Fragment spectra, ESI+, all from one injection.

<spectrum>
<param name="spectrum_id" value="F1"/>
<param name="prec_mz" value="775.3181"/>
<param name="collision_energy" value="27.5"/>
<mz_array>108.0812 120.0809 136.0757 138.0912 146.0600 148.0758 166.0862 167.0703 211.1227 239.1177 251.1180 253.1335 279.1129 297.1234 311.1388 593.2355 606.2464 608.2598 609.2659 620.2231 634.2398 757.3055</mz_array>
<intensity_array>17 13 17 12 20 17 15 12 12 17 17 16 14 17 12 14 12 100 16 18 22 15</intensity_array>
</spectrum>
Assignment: Best ion formula, uncertain: C40H47N4O12+.
Peak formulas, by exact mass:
108.0812 = C7H10N+
120.0809 = C8H10N+
136.0757 = C8H10NO+
138.0912 = C8H12NO+
146.0600 = C9H8NO+
148.0758 = C9H10NO+
166.0862 = C9H12NO2+
167.0703 = C9H11O3+
211.1227 = C14H15N2+
239.1177 = C15H15N2O+
251.1180 = C16H15N2O+
253.1335 = C16H17N2O+
279.1129 = C17H15N2O2+
297.1234 = C17H17N2O3+
311.1388 = C18H19N2O3+
593.2355 = C28H37N2O12+
608.2598 = C32H38N3O9+
620.2231 = C32H34N3O10+
634.2398 = C33H36N3O10+

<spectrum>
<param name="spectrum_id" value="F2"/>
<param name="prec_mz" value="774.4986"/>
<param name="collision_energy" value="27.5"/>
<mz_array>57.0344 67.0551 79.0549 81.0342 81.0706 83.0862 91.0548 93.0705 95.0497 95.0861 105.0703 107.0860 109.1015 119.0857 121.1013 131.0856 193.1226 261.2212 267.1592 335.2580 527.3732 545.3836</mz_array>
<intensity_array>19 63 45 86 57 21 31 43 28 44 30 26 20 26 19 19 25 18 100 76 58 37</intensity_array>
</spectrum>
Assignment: Low-mass fragments fit 131.0856 C10H11+, 121.1013 C9H13+, 119.0857 C9H11+, 109.1015 C8H13+, 107.0860 C8H11+, 105.0703 C8H9+, 95.0861 C7H11+, 95.0497 C6H7O+, 91.0548 C7H7+. Possible markers: 91.0548 (benzyl or tropylium).

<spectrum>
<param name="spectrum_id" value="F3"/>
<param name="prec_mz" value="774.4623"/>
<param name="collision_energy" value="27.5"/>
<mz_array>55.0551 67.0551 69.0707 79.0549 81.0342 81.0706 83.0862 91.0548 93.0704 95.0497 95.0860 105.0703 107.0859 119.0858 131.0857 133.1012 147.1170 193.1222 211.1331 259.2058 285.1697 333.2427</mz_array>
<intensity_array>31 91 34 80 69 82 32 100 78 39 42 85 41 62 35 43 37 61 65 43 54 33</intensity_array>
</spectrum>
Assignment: C39H68NO14+; most likely C39H64O14 as [M+NH4]+. No structure assigned.
Peak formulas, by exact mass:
55.0551 = C4H7+
67.0551 = C5H7+
69.0707 = C5H9+
79.0549 = C6H7+
81.0342 = C5H5O+
81.0706 = C6H9+
83.0862 = C6H11+
91.0548 = C7H7+
93.0704 = C7H9+
95.0497 = C6H7O+
95.0860 = C7H11+
105.0703 = C8H9+
107.0859 = C8H11+
119.0858 = C9H11+
131.0857 = C10H11+
133.1012 = C10H13+
147.1170 = C11H15+
193.1222 = C12H17O2+
211.1331 = C12H19O3+
259.2058 = C18H27O+
285.1697 = C15H25O5+
333.2427 = C21H33O3+

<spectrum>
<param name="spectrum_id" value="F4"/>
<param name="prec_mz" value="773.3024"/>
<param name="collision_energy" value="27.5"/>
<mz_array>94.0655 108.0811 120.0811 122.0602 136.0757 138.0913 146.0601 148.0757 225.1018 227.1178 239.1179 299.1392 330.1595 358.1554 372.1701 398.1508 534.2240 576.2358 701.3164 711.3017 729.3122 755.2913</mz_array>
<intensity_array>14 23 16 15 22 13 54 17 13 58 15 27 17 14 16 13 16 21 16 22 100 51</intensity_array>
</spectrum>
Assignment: Neutral losses: H2O to 755.2913, CO2 to 729.3122. Low-mass fragments fit 138.0913 C8H12NO+, 136.0757 C8H10NO+, 122.0602 C7H8NO+, 120.0811 C8H10N+, 108.0811 C7H10N+, 94.0655 C6H8N+. Possible markers: 136.0757 (tyrosine immonium), 120.0811 (phenylalanine immonium).

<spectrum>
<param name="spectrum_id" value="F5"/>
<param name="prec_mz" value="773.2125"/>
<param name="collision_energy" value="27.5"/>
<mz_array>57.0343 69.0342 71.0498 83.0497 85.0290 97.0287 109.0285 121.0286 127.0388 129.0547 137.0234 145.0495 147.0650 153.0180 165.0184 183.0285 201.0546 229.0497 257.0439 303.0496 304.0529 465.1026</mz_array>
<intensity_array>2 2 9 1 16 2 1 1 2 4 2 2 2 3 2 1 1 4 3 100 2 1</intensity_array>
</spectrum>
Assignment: C33H41O21+; most likely C33H40O21 as [M+H]+. No structure assigned. Class: Flavonoids.
Peak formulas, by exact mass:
71.0498 = C4H7O+
85.0290 = C4H5O2+
303.0496 = C15H11O7+
Possible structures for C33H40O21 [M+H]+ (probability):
CC1OC(OC2C(Oc3c(-c4ccc(O)c(O)c4)oc4cc(OC5OC(CO)C(O)C(O)C5O)cc(O)c4c3=O)OC(CO)C(O)C2O)C(O)C(O)C1O 0.08
CC1OC(OCC2OC(Oc3c(-c4ccc(O)cc4)oc4cc(O)c(OC5OC(CO)C(O)C(O)C5O)c(O)c4c3=O)C(O)C(O)C2O)C(O)C(O)C1O 0.04
CC1OC(OCC2OC(Oc3cc(O)c4c(=O)c(OC5OC(CO)C(O)C(O)C5O)c(-c5ccc(O)c(O)c5)oc4c3)C(O)C(O)C2O)C(O)C(O)C1O 0.03
none of these 0.85

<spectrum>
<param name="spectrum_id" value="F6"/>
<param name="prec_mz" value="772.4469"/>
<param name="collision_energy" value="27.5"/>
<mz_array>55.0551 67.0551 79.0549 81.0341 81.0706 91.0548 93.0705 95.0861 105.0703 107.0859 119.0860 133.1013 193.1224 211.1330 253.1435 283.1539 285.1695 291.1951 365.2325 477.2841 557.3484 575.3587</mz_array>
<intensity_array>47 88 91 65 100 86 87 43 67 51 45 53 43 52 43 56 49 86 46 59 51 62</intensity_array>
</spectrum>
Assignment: C39H66NO14+; most likely C39H62O14 as [M+NH4]+. No structure assigned.
Peak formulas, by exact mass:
55.0551 = C4H7+
67.0551 = C5H7+
79.0549 = C6H7+
81.0341 = C5H5O+
81.0706 = C6H9+
91.0548 = C7H7+
93.0705 = C7H9+
95.0861 = C7H11+
105.0703 = C8H9+
107.0859 = C8H11+
119.0860 = C9H11+
133.1013 = C10H13+
193.1224 = C12H17O2+
211.1330 = C12H19O3+
253.1435 = C14H21O4+
283.1539 = C15H23O5+
285.1695 = C15H25O5+
291.1951 = C18H27O3+
365.2325 = C21H33O5+
477.2841 = C27H41O7+
575.3587 = C33H51O8+

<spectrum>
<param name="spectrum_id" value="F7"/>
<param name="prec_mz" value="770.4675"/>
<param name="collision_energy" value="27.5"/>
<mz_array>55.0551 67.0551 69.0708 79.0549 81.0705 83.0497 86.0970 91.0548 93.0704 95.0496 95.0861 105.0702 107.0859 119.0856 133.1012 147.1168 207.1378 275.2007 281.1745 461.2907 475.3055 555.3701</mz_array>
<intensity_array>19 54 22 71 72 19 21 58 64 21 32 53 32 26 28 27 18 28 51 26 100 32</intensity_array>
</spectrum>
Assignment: Low-mass fragments fit 147.1168 C11H15+, 133.1012 C10H13+, 119.0856 C9H11+, 107.0859 C8H11+, 105.0702 C8H9+, 95.0861 C7H11+, 95.0496 C6H7O+, 93.0704 C7H9+, 91.0548 C7H7+, 86.0970 C5H12N+, 83.0497 C5H7O+. Possible markers: 91.0548 (benzyl or tropylium), 86.0970 (leucine or isoleucine immonium).

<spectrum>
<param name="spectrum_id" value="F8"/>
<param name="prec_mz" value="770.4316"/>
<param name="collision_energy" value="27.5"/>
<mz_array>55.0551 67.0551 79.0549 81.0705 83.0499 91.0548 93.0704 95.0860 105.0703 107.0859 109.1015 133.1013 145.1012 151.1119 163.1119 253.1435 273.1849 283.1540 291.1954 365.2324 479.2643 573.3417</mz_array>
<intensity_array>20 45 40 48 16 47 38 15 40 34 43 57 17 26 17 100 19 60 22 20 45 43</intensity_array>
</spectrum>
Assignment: C39H64NO14+; most likely C39H60O14 as [M+NH4]+. No structure assigned.
Peak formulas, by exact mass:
55.0551 = C4H7+
67.0551 = C5H7+
79.0549 = C6H7+
81.0705 = C6H9+
83.0499 = C5H7O+
91.0548 = C7H7+
93.0704 = C7H9+
95.0860 = C7H11+
105.0703 = C8H9+
107.0859 = C8H11+
109.1015 = C8H13+
133.1013 = C10H13+
145.1012 = C11H13+
151.1119 = C10H15O+
163.1119 = C11H15O+
253.1435 = C14H21O4+
273.1849 = C18H25O2+
283.1540 = C15H23O5+
291.1954 = C18H27O3+
365.2324 = C21H33O5+
479.2643 = C26H39O8+
573.3417 = C33H49O8+

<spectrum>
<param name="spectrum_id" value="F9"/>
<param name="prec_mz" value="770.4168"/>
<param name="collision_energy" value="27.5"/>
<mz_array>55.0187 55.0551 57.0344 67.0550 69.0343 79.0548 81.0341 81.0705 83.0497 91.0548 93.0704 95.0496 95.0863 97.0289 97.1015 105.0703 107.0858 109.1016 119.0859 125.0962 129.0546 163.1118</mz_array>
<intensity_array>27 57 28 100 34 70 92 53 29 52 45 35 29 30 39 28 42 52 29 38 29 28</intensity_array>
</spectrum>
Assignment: Low-mass fragments fit 163.1118 C11H15O+, 129.0546 C6H9O3+, 125.0962 C8H13O+, 119.0859 C9H11+, 109.1016 C8H13+, 107.0858 C8H11+, 105.0703 C8H9+, 97.1015 C7H13+, 97.0289 C5H5O2+, 95.0496 C6H7O+, 93.0704 C7H9+, 83.0497 C5H7O+.

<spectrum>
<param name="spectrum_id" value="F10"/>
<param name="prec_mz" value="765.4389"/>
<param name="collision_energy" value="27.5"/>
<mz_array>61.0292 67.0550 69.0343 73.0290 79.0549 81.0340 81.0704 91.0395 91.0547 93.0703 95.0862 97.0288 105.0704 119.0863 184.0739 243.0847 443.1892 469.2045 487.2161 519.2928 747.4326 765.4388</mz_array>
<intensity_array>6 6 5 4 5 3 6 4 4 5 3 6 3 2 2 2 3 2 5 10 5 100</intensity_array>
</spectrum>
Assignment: Low-mass fragments fit 105.0704 C8H9+, 97.0288 C5H5O2+, 93.0703 C7H9+, 91.0547 C7H7+, 91.0395 C3H7O3+, 81.0704 C6H9+, 81.0340 C5H5O+, 73.0290 C3H5O2+. Possible markers: 91.0547 (benzyl or tropylium).

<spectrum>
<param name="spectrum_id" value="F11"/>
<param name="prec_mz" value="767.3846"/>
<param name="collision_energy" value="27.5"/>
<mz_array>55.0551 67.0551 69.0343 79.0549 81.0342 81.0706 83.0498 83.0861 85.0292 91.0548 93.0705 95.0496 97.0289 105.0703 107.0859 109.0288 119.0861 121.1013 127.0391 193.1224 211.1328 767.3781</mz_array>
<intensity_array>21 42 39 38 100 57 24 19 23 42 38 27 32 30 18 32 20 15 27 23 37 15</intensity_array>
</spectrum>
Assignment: Low-mass fragments fit 127.0391 C6H7O3+, 121.1013 C9H13+, 119.0861 C9H11+, 109.0288 C6H5O2+, 107.0859 C8H11+, 105.0703 C8H9+, 97.0289 C5H5O2+, 95.0496 C6H7O+, 93.0705 C7H9+, 91.0548 C7H7+. Possible markers: 91.0548 (benzyl or tropylium).

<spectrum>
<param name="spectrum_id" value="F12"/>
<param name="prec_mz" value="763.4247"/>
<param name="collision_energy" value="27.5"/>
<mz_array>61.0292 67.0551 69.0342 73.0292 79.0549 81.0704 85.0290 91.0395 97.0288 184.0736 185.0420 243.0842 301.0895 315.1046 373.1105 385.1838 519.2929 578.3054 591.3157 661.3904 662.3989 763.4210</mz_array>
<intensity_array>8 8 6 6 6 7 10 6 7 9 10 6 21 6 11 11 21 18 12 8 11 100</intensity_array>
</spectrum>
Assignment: Low-mass fragments fit 97.0288 C5H5O2+, 91.0395 C3H7O3+, 85.0290 C4H5O2+, 81.0704 C6H9+.

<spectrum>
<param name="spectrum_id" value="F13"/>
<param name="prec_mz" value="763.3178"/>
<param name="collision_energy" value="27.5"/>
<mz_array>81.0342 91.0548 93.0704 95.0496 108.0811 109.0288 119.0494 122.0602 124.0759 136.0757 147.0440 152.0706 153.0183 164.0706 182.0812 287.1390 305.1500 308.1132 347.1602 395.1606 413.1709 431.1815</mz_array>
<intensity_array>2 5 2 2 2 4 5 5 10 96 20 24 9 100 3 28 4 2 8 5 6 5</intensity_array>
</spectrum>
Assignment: Low-mass fragments fit 152.0706 C8H10NO2+, 136.0757 C8H10NO+, 124.0759 C7H10NO+, 91.0548 C7H7+. Possible markers: 136.0757 (tyrosine immonium).

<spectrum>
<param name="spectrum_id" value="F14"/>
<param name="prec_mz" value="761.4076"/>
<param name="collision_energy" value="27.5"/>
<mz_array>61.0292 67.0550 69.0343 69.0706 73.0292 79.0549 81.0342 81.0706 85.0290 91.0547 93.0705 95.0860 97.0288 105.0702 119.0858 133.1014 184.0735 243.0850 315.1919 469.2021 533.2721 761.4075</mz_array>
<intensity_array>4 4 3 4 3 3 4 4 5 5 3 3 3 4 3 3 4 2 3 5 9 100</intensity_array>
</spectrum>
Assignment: Low-mass fragments fit 133.1014 C10H13+, 119.0858 C9H11+, 105.0702 C8H9+, 97.0288 C5H5O2+, 95.0860 C7H11+, 91.0547 C7H7+, 85.0290 C4H5O2+. Possible markers: 91.0547 (benzyl or tropylium).

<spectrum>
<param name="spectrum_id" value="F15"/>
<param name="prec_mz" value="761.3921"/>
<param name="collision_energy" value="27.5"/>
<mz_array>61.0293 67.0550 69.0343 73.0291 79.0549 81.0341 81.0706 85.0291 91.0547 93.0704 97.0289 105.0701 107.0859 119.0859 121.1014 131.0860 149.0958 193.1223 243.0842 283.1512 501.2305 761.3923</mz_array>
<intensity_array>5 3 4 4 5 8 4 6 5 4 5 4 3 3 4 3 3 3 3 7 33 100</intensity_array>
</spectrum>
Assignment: C35H62NaO16+; most likely C35H62O16 as [M+Na]+. No structure assigned.
Peak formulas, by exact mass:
61.0293 = C2H5O2+
67.0550 = C5H7+
69.0343 = C4H5O+
73.0291 = C3H5O2+
79.0549 = C6H7+
81.0341 = C5H5O+
81.0706 = C6H9+
85.0291 = C4H5O2+
91.0547 = C7H7+
93.0704 = C7H9+
97.0289 = C5H5O2+
105.0701 = C8H9+
107.0859 = C8H11+
119.0859 = C9H11+
121.1014 = C9H13+
131.0860 = C10H11+
149.0958 = C10H13O+
193.1223 = C12H17O2+
243.0842 = C9H16NaO6+
283.1512 = C13H24NaO5+
501.2305 = C22H38NaO11+
761.3923 = C35H62NaO16+ (precursor)

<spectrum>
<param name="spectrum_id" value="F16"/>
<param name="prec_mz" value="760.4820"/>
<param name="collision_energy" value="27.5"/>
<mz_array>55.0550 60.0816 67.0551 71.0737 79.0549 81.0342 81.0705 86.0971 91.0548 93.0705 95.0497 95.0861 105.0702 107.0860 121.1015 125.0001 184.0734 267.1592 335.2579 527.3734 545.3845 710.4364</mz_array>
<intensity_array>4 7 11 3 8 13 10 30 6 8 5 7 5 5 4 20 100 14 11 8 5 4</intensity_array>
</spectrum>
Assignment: Low-mass fragments fit 95.0861 C7H11+, 91.0548 C7H7+.

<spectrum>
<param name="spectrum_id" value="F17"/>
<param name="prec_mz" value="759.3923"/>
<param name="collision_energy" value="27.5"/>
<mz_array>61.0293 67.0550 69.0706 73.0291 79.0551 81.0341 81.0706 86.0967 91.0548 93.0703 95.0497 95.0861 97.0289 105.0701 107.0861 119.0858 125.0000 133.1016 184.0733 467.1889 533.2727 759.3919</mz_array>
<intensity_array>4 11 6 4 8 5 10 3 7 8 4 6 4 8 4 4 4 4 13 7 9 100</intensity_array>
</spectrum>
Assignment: Low-mass fragments fit 133.1016 C10H13+, 119.0858 C9H11+, 107.0861 C8H11+, 105.0701 C8H9+, 97.0289 C5H5O2+, 95.0861 C7H11+, 95.0497 C6H7O+, 93.0703 C7H9+, 86.0967 C5H12N+.

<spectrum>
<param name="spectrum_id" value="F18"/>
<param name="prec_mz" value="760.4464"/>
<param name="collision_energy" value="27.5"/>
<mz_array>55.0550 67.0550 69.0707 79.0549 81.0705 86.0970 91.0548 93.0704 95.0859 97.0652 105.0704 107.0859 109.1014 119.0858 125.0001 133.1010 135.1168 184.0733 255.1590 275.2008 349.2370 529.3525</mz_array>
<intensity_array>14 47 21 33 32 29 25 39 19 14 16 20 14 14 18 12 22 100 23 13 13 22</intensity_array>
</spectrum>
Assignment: Low-mass fragments fit 135.1168 C10H15+, 133.1010 C10H13+, 119.0858 C9H11+, 109.1014 C8H13+, 107.0859 C8H11+, 105.0704 C8H9+, 97.0652 C6H9O+, 95.0859 C7H11+, 93.0704 C7H9+, 91.0548 C7H7+, 86.0970 C5H12N+. Possible markers: 91.0548 (benzyl or tropylium).

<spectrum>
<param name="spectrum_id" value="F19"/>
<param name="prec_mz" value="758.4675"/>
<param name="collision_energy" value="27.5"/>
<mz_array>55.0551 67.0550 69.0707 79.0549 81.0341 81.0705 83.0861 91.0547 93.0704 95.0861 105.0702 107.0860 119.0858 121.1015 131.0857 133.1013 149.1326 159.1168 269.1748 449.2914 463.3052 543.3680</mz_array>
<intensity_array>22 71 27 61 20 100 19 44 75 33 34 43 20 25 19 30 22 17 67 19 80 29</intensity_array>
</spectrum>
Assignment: Best ion formula, uncertain: C39H68NO13+.
Peak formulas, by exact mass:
55.0551 = C4H7+
67.0550 = C5H7+
69.0707 = C5H9+
79.0549 = C6H7+
81.0341 = C5H5O+
81.0705 = C6H9+
83.0861 = C6H11+
91.0547 = C7H7+
93.0704 = C7H9+
95.0861 = C7H11+
105.0702 = C8H9+
107.0860 = C8H11+
119.0858 = C9H11+
121.1015 = C9H13+
131.0857 = C10H11+
133.1013 = C10H13+
149.1326 = C11H17+
159.1168 = C12H15+
269.1748 = C15H25O4+
449.2914 = C26H41O6+
463.3052 = C27H43O6+

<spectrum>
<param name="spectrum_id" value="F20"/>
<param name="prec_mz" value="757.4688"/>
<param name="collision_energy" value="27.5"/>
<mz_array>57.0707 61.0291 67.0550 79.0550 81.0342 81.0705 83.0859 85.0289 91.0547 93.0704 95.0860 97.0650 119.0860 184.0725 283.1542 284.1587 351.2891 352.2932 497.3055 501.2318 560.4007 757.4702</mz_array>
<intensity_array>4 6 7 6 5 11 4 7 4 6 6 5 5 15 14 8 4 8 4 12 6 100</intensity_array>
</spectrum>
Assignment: Low-mass fragments fit 119.0860 C9H11+, 97.0650 C6H9O+, 95.0860 C7H11+, 93.0704 C7H9+, 91.0547 C7H7+, 85.0289 C4H5O2+, 83.0859 C6H11+. Possible markers: 91.0547 (benzyl or tropylium).

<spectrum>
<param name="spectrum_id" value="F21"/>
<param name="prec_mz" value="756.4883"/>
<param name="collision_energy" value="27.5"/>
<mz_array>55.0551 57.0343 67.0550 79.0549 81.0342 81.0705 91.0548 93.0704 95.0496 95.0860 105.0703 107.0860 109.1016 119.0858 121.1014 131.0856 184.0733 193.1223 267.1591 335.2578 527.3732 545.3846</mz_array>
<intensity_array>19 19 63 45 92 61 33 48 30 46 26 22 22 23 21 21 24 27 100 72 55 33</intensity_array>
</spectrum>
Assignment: Low-mass fragments fit 131.0856 C10H11+, 121.1014 C9H13+, 119.0858 C9H11+, 109.1016 C8H13+, 107.0860 C8H11+, 105.0703 C8H9+, 95.0860 C7H11+, 95.0496 C6H7O+, 93.0704 C7H9+, 91.0548 C7H7+. Possible markers: 91.0548 (benzyl or tropylium).

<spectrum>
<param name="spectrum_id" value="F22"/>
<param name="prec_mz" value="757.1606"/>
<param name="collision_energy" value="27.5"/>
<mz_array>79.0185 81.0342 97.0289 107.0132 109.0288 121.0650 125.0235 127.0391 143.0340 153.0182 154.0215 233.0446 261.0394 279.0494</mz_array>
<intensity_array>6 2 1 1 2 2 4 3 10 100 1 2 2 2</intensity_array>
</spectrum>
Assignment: Best ion formula, uncertain: C35H33O19+.
Peak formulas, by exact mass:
79.0185 = C5H3O+
125.0235 = C6H5O3+
143.0340 = C6H7O4+
153.0182 = C7H5O4+

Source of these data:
Organism listed for the study: Triadica sebifera
MS platform: Q Exactive
Study: Reference metabolome of Triadica sebifera, several tissues, redundant spectra removed
